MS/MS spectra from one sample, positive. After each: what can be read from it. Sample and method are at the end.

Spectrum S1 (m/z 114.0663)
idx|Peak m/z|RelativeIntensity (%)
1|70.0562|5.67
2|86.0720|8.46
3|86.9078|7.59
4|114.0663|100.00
Ion formula C4H8N3O+; adduct and structure open. This scan alone may not settle the call. The spectrum may be mixed. RT = 2.8 min Energy setting: 35.

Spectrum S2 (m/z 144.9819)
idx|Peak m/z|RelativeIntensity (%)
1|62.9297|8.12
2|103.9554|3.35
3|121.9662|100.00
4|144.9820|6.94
Reads as inorganic or metal-containing ion. This scan alone may not settle the call. Estimated probability 0.78. RT = 2.6 min Energy setting: 35.

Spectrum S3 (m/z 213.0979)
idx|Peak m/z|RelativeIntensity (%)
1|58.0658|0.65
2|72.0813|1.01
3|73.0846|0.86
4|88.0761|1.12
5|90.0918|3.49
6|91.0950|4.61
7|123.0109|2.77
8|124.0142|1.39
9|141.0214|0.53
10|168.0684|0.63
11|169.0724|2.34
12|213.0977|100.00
Ion formula C7H18NO4S+; adduct and structure open. Likely class: Organic sulfonic acids and derivatives. The selected precursor is its M+1 isotope peak. Estimated probability 0.98. RT = 2.7 min Energy setting: 35.

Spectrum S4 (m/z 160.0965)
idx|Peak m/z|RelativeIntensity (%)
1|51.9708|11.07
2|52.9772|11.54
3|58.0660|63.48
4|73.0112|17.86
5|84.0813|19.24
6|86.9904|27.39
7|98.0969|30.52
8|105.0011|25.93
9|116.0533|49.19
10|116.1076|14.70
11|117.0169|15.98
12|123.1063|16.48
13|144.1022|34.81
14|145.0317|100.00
Ion formula C7H14NO3+; adduct and structure open. This scan alone may not settle the call. Some main peaks are unassigned, so the spectrum may be mixed. RT = 2.6 min Energy setting: 35.

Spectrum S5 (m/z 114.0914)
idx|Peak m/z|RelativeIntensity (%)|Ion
1|70.0659|100.00|C4H8N+
2|71.9896|22.80|
3|85.0289|23.38|
4|88.0763|23.21|C4H10NO+
Tentative composition C6H12NO+. Estimated probability 0.55. The spectrum may be mixed. RT = 2.6 min Energy setting: 35.
Ranked candidates for C6H11NO [M+H]+: 2,4,5-trimethyl-2,5-dihydro-1,3-oxazole, CC1=NC(C)OC1C: 0.26; not listed: 0.74

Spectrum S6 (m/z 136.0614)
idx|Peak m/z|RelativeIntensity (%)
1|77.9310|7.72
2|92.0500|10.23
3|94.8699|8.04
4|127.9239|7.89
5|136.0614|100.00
Tentative composition C5H6N5+. The spectrum may be mixed. RT = 2.8 min Energy setting: 35.

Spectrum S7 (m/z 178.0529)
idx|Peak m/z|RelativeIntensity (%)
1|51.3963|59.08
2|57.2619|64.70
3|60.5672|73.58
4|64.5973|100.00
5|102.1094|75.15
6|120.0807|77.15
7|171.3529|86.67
Tentative composition C6H12NO3S+. This scan alone may not settle the call. Some main peaks are unassigned, so the spectrum may be mixed. RT = 3.0 min Energy setting: 35.

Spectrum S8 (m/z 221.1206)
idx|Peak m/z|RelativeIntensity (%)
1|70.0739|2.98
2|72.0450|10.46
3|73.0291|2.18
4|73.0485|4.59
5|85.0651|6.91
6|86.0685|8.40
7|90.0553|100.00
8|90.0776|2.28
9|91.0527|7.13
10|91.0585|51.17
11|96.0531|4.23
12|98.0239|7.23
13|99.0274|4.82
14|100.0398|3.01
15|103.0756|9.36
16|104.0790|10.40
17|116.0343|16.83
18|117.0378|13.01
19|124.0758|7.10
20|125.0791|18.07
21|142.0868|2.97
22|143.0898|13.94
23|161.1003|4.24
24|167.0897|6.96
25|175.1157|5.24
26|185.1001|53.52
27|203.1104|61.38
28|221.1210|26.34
Ion formula C9H18NO5+; adduct and structure open. The selected precursor is its M+1 isotope peak. RT = 3.1 min Energy setting: 35.

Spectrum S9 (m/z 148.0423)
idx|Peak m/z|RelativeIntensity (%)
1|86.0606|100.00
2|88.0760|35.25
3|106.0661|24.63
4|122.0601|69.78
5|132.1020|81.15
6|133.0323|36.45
Ion formula C5H10NO2S+; adduct and structure open. This scan alone may not settle the call. Some main peaks are unassigned, so the spectrum may be mixed. RT = 3.0 min Energy setting: 35.

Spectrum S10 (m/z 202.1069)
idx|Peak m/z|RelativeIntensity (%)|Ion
1|69.0704|22.91|C5H9+
2|71.0162|14.72|
3|72.0014|13.94|
4|72.0449|21.84|C3H6NO+
5|73.0653|28.56|C4H9O+
6|77.0881|16.76|
7|86.0063|40.82|
8|90.0555|100.00|C3H8NO2+
9|90.0602|13.83|
10|100.0397|28.05|C4H6NO2+
11|115.0753|39.58|C6H11O2+
12|126.0552|46.92|C6H8NO2+
13|130.0504|17.82|C5H8NO3+
14|132.0114|37.40|
15|140.0707|32.96|C7H10NO2+
16|158.0276|24.84|
17|158.0811|16.39|C7H12NO3+
18|158.1190|17.77|
19|174.0218|36.04|
20|186.0215|17.22|
21|186.1128|16.92|
Tentative composition C9H16NO4+. Estimated probability 0.82. RT = 3.2 min Energy setting: 35.

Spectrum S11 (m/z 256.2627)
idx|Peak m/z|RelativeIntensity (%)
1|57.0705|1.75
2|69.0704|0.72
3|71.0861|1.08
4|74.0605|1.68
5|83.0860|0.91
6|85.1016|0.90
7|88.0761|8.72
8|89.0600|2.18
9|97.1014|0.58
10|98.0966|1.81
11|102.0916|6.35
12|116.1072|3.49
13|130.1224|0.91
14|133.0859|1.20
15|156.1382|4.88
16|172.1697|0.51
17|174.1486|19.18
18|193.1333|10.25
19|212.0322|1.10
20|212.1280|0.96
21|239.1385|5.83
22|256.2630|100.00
Likely Palmitamide, CCCCCCCCCCCCCCCC(N)=O or a close isomer (C16H33NO, [M+H]+). RT = 2.4 min Energy setting: 35.

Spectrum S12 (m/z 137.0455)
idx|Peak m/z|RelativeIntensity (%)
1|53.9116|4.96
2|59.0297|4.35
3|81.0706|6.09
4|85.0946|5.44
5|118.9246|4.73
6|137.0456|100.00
Tentative composition C5H5N4O+. RT = 3.0 min Energy setting: 35.

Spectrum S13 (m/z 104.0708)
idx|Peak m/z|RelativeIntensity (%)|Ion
1|57.0342|18.70|C3H5O+
2|58.0659|3.74|
3|75.0447|3.58|
4|86.0605|100.00|C4H8NO+
5|86.0823|2.34|
6|104.0709|81.88|precursor
Tentatively 3-aminoisobutanoic acid, CC(CN)C(=O)O or a related isomer (C4H9NO2, [M+H]+). Estimated probability 0.70. RT = 2.8 min Energy setting: 35.
Ranked candidates for C4H9NO2 [M+H]+: 3-aminoisobutanoic acid, CC(CN)C(=O)O: 0.40; not listed: 0.60

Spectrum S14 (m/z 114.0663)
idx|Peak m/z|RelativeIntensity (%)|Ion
1|68.0502|13.74|
2|86.0718|14.43|C3H8N3+
3|114.0663|100.00|precursor
Ion formula C4H8N3O+; adduct and structure open. This scan alone may not settle the call. Estimated probability 0.90. RT = 3.1 min Energy setting: 35.
Ranked candidates: Creatine, CN(CC(=O)O)C(=N)N as [M+H-H2O]+: 0.26; Creatinine, CN1CC(=O)NC1=N as [M+H]+: 0.04; not listed: 0.70

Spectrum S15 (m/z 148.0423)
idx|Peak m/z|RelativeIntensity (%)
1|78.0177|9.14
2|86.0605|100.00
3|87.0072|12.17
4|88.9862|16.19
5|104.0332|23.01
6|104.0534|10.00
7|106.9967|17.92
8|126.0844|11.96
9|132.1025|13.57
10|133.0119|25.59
Ion formula C5H10NO2S+; adduct and structure open. This scan alone may not settle the call. Some main peaks are unassigned, so the spectrum may be mixed. RT = 2.7 min Energy setting: 35.

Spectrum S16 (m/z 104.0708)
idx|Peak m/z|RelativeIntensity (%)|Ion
1|57.0342|18.85|C3H5O+
2|58.0657|4.48|C3H8N+
3|75.0446|4.52|C3H7O2+
4|86.0605|100.00|C4H8NO+
5|104.0708|88.82|precursor
Tentatively 3-aminoisobutanoic acid, CC(CN)C(=O)O or a related isomer (C4H9NO2, [M+H]+). Estimated probability 0.70. RT = 2.4 min Energy setting: 35.
Ranked candidates for C4H9NO2 [M+H]+: 3-aminoisobutanoic acid, CC(CN)C(=O)O: 0.40; not listed: 0.60

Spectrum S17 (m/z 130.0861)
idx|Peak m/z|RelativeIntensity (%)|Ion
1|51.0747|13.02|
2|70.0657|86.47|C4H8N+
3|84.0452|47.75|C4H6NO+
4|88.0764|17.60|C4H10NO+
5|112.0764|25.32|C6H10NO+
6|113.0616|18.37|
7|130.0862|100.00|precursor
Likely formula C6H11NO2 ([M+H]+, ion C6H12NO2+). Estimated probability 0.82. RT = 2.7 min Energy setting: 35.

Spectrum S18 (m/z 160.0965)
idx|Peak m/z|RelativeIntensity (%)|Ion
1|90.0556|82.62|C3H8NO2+
2|116.0710|100.00|C5H10NO2+
3|119.9745|25.71|
4|145.0327|32.59|
Likely formula C7H13NO3 ([M+H]+, ion C7H14NO3+). Estimated probability 0.75. RT = 2.9 min Energy setting: 35.

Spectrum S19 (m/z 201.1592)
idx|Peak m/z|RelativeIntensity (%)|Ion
1|69.0704|2.51|
2|81.0704|3.68|
3|93.0702|2.82|
4|97.0653|2.45|
5|97.1014|4.63|C7H13+
6|100.0761|2.27|
7|107.0858|2.51|
8|111.1170|2.57|
9|121.1012|25.24|C9H13+
10|138.1276|12.57|C9H16N+
11|139.1116|20.52|C9H15O+
12|149.0959|8.83|
13|156.1381|16.26|C9H18NO+
14|166.1224|6.16|C10H16NO+
15|167.1066|3.35|
16|184.1331|100.00|C10H18NO2+
17|185.1161|2.71|
Tentatively decanediamide, NC(=O)CCCCCCCCC(N)=O (C10H20N2O2, [M+H]+). Likely class: Fatty Acyls. Estimated probability 0.63. RT = 2.4 min Energy setting: 35.
Ranked candidates for C10H20N2O2 [M+H]+: decanediamide, NC(=O)CCCCCCCCC(N)=O: 0.63; 2-methylnonanediamide, CC(CCCCCCC(N)=O)C(N)=O: 0.03; not listed: 0.34

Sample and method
Organism: Mus musculus
Instrument: Thermo Q Exactive Orbitrap
Run details: time: embryonic day 15; treatment: 13C-glucose infusion of dam for 3 hours; health: diabetic pregnancy (hyperglycemic); genotype: Akita diabetic dam; material: fetal brain
Project: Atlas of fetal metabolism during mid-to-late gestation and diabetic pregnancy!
